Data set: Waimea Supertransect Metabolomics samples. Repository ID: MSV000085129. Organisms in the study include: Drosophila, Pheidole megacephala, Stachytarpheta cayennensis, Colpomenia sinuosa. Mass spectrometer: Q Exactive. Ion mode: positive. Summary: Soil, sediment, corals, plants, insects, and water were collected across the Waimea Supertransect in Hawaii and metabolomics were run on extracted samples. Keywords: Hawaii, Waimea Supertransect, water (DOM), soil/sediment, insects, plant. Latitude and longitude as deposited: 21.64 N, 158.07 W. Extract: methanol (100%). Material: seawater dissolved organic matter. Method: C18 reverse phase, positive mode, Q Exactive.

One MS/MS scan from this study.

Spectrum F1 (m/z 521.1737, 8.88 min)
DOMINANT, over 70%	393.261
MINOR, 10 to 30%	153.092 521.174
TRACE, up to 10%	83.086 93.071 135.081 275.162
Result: Low-mass fragments fit 135.081 C9H11O+, 83.086 C6H11+.
